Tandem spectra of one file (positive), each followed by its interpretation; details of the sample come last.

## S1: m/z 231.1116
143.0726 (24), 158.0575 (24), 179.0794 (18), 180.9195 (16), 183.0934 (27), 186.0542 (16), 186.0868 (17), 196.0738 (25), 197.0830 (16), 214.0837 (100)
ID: Tentative composition C13H15N2O2+. This spectrum alone may not be enough to confirm it. Much of the strong signal is not assigned to this ion. RT 2.9 min.

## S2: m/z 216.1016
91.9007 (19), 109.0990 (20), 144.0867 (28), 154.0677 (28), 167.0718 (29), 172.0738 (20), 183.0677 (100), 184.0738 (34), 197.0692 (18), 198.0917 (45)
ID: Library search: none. No formula scored well. Losses from the precursor: H2O to 198.0917. RT 4.0 min.

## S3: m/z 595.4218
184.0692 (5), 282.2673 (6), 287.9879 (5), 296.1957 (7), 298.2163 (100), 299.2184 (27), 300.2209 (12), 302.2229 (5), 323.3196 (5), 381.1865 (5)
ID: Tentative composition C40H55N2O2+. This scan alone may not settle the call. Estimated probability 0.74. RT 6.6 min.

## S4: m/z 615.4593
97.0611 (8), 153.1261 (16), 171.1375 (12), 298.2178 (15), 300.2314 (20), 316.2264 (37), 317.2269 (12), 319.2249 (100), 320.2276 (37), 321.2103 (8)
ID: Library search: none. Tentative formulas, best first: C33H63N2O8+ (82% of fragment height). RT 7.0 min.

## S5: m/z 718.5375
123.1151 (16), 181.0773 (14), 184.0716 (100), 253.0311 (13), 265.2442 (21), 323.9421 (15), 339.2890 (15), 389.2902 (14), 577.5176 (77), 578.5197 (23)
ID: Fragment formulas: 577.5176 C37H69O4+, 339.2890 C21H39O3+, 184.0716 C5H15NO4P+. Ion formula C39H77NO8P+; adduct and structure open. RT 9.0 min.

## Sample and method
Organism: Pseudomonas aeruginosa
Mass spectrometer: maXis
This injection: strain: PAO1; treatment: bicarbonate
Project: Bicarbonate and Pseudomonas 3D
Keywords: 3D Microbial culture
Repository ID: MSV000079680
